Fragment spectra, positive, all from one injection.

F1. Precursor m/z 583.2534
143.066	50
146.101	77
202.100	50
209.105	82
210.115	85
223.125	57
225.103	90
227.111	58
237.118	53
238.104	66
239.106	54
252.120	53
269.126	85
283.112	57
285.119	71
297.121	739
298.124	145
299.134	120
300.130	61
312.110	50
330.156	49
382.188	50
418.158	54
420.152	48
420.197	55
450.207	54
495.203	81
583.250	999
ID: Best ion formula, uncertain: C33H35N4O6+. tR 3.6 min.
Peak assignments: 209.105 C14H13N2+; 210.115 C14H14N2+•; 237.118 C7H17N4O5+; 239.106 C16H15O2+; 252.120 C8H18N3O6+; 269.126 C16H17N2O2+; 283.112 C21H15O+; 285.119 C11H17N4O5+; 297.121 C17H17N2O3+; 299.134 C12H19N4O5+; 312.110 C20H14N3O+; 382.188 C25H24N3O+; 418.158 C32H20N+; 420.152 C23H22N3O5+; 450.207 C30H28NO3+; 495.203 C29H27N4O4+ loss of C4H8O2; 583.250 C33H35N4O6+ (precursor)

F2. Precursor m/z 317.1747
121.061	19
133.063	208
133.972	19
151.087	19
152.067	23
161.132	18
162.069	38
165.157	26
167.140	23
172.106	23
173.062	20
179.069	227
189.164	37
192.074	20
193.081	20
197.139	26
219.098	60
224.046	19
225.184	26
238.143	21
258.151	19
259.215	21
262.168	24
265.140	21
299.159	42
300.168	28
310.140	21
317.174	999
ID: Likely formula C19H24O4 ([M+H]+, ion C19H25O4+). tR 3.8 min.

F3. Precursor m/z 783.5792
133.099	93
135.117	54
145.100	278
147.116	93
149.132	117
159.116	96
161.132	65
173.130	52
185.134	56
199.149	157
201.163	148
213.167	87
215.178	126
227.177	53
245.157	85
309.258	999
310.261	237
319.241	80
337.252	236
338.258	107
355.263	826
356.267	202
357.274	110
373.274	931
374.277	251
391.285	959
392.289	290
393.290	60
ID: Best ion formula, uncertain: C48H79O8+. A better scan would help confirm this. tR 3.9 min.
Peak assignments: 135.117 C10H15+; 145.100 C11H13+; 147.116 C11H15+; 149.132 C11H17+; 159.116 C12H15+; 161.132 C12H17+; 201.163 C15H21+; 215.178 C16H23+; 227.177 C17H23+; 309.258 C23H33+; 319.241 C24H31+; 337.252 C24H33O+; 355.263 C24H35O2+; 373.274 C24H37O3+; 391.285 C24H39O4+

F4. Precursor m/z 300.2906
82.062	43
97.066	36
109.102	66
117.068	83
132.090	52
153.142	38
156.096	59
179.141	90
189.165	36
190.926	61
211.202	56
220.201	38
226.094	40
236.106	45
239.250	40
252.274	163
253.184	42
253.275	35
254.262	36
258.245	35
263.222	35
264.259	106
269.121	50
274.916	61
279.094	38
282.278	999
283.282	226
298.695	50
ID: Likely formula C18H37NO2 ([M+H]+, ion C18H38NO2+). tR 4.4 min.
Peak assignments: 109.102 C8H13+; 282.278 C18H36NO+ loss of H2O

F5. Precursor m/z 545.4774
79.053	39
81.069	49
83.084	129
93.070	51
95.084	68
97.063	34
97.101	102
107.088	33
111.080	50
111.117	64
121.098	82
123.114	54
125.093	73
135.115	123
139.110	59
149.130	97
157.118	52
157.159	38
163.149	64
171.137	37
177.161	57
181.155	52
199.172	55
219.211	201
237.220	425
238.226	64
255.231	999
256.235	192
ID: Ranked ion formulas (unconfirmed): C32H65O6+ (44% of fragment height). The first would be C32H64O6 as [M+H]+. If C32H65O6+: main product ions: 255.231 C16H31O2+, 237.220 C16H29O+, 219.211 C16H27+, 135.115 C10H15+, 111.117 C8H15+, 111.080 C7H11O+, 97.101 C7H13+, 93.070 C7H9+, 81.069 C6H9+. tR 4.7 min.

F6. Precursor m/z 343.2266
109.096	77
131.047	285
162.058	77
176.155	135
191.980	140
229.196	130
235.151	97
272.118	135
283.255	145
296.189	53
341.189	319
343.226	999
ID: Best ion formula, uncertain: C22H31O3+. tR 4.8 min.

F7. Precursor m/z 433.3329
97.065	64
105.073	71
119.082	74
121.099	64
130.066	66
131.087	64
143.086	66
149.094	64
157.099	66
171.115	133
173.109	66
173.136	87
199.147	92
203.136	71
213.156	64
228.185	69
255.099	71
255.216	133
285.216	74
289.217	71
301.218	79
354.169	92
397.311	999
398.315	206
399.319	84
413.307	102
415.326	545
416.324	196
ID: Best ion formula, uncertain: C27H45O4+. tR 4.9 min.

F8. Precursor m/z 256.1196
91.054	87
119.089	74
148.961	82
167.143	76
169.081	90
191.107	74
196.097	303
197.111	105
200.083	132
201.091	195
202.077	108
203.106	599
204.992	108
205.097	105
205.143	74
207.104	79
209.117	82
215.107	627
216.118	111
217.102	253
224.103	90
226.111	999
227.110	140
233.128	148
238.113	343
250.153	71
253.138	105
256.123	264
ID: By mass alone: 167.143 C11H19O+, 91.054 C7H7+. Ranked ion formulas (unconfirmed): C12H19ClN3O+ (45% of fragment height). tR 5.0 min.

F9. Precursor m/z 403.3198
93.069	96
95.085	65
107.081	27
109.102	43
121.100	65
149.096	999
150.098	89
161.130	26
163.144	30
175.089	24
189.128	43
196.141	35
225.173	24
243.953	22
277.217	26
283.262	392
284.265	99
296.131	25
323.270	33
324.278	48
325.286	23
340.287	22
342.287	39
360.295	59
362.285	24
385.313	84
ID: Likely formula C26H42O3 ([M+H]+, ion C26H43O3+). tR 5.3 min.
Peak assignments: 93.069 C7H9+; 95.085 C7H11+; 109.102 C8H13+; 121.100 C9H13+; 149.096 C10H13O+; 283.262 C18H35O2+
Possible structures for C26H42O3 [M+H]+ (probability): CC(=O)Oc1c(C)c(C)c2c(c1C)CCC(C)(CCCC(C)CCCC(C)C)O2, p=0.10; Cc1cc(C)c2c(c1C)OC(C)(CCCC(C)CCCC(C)CCC(=O)O)CC2 (in silico), p=0.09; Cc1c(C)c2c(c(C)c1CC(=O)O)CCC(C)(CCCC(C)CCCC(C)C)O2, p=0.03; not listed, p=0.78

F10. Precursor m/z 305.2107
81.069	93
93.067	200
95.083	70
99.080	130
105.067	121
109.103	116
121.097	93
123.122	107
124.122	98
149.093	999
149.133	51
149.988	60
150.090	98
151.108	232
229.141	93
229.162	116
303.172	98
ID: Likely formula C19H28O3 ([M+H]+, ion C19H29O3+). Some main peaks are unassigned, so the spectrum may be mixed. tR 5.3 min.

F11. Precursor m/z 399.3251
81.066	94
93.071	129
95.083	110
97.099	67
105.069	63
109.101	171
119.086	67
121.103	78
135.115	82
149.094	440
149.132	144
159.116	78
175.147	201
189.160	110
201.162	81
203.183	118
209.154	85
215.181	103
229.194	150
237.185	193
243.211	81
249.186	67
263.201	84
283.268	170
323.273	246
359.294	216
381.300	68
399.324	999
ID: Best ion formula, uncertain: C27H43O2+. tR 5.3 min.

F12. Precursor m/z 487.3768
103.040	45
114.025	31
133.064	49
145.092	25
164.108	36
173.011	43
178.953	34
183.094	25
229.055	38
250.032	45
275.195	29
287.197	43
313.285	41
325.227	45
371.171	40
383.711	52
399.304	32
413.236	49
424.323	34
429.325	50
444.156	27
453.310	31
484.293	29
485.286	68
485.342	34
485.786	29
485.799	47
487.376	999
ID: Best ion formula, uncertain: C31H51O4+. tR 5.4 min.

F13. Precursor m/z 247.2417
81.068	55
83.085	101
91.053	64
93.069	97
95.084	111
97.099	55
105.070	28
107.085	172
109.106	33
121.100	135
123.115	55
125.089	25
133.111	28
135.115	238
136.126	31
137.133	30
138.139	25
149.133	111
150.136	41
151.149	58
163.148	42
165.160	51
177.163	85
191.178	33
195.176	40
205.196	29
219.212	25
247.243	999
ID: Ion formula C18H31+; adduct and structure open. A better scan would help confirm this. tR 5.5 min.

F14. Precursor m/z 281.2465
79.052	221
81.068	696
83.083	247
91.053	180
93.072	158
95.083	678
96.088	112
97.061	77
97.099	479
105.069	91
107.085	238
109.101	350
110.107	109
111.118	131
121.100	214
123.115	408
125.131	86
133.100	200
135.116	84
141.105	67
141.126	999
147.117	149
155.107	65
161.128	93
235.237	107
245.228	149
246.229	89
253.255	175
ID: Ion formula C18H33O2+; adduct and structure open. A better scan would help confirm this. Some main peaks are unassigned, so the spectrum may be mixed. tR 5.7 min.

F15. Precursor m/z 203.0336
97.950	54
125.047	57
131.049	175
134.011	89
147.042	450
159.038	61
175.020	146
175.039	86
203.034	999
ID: Likely formula C11H6O4 ([M+H]+, ion C11H7O4+). tR 5.8 min.

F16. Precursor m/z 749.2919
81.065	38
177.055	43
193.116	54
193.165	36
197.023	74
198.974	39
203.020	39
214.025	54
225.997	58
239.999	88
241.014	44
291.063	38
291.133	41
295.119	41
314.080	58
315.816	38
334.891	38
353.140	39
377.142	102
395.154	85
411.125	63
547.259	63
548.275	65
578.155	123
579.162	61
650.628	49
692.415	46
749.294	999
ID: Likely formula C42H46O11 ([M+Na]+, ion C42H46NaO11+). Likely class: Coumarins and derivatives. tR 5.8 min.
Peak assignments: 177.055 C10H9O3+; 291.133 C18H20NaO2+; 353.140 C12H26NaO10+; 395.154 C16H27O11+; 578.155 C32H27NaO9+•; 749.294 C42H46NaO11+ (precursor)
Possible structures for C42H46O11 [M+Na]+ (probability): Paradisin A, CC(=CCOc1c2ccoc2cc2oc(=O)ccc12)CCC(OC(C)(C)C(O)CCC(C)=CCOc1c2ccoc2cc2oc(=O)ccc12)C(C)(C)O, p=0.38; CC(=CCOc1c2c(cc3occc13)OC1(C=C2)OC(CCC(C)=CCOc2c3ccoc3cc3oc(=O)ccc23)C(C)(C)O1)CCC(O)C(C)(C)O, p=0.24; not listed, p=0.38

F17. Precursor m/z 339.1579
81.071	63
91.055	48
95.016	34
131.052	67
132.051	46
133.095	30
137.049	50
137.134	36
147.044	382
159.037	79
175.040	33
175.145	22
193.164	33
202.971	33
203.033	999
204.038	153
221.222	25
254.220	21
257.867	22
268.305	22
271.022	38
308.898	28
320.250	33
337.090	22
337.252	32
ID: Tentatively Bergamottin, CC(C)=CCCC(C)=CCOc1c2ccoc2cc2oc(=O)ccc12 or a related isomer (C21H22O4, [M+H]+). Likely class: Coumarins and derivatives. A better scan would help confirm this. tR 5.8 min.
Peak assignments: 81.071 C6H9+; 91.055 C7H7+; 147.044 C9H7O2+; 203.033 C11H7O4+
Possible structures for C21H22O4 [M+H]+ (probability): Bergamottin, CC(C)=CCCC(C)=CCOc1c2ccoc2cc2oc(=O)ccc12, p=0.26; C=CC(C)(CCC=C(C)C)Oc1c2ccoc2cc2oc(=O)ccc12, p=0.14; CC(C)=CCCC(C)=CCOc1cc(=O)oc2cc3occc3cc12, p=0.11; 8-geranyloxypsoralen, CC(C)=CCCC(C)=CCOc1c2occc2cc2ccc(=O)oc12, p=0.08; 4-(2,7-dimethylocta-2,6-dienoxy)furo[3,2-g]chromen-7-one, CC(C)=CCCC=C(C)COc1c2ccoc2cc2oc(=O)ccc12, p=0.04; not listed, p=0.37

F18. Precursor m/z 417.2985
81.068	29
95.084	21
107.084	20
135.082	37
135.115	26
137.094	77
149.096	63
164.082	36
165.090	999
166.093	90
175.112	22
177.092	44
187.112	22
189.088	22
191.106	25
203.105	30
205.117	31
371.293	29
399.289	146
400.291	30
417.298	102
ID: Likely formula C26H40O4 ([M+H]+, ion C26H41O4+). Likely class: Prenol lipids. tR 6.2 min.
Peak assignments: 149.096 C10H13O+; 165.090 C10H13O2+; 399.289 C26H39O3+ loss of H2O; 417.298 C26H41O4+ (precursor)
Possible structures for C26H40O4 [M+H]+ (probability): CC(=CCCCCC(C)C(=O)O)CCCC1(C)CCc2c(C)c(O)c(C)c(C)c2O1, p=0.08; CC(=CCCC(C)CCCC1(C)CCc2c(C)c(O)c(C)c(C)c2O1)CCC(=O)O (in silico), p=0.05; not listed, p=0.87

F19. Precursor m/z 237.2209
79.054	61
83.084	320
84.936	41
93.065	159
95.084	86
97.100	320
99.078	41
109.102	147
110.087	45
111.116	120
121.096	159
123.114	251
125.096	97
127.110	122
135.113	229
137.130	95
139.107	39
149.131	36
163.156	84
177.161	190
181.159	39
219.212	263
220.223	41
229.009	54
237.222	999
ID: Ion formula C16H29O+; adduct and structure open. tR 6.3 min.

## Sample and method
Sample origin: Homo sapiens
MS platform: maXis
Material: feces
Method: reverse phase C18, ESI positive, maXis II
Clinical group: healthy
Extract: methanol-water (1:1)
Data set: twin study
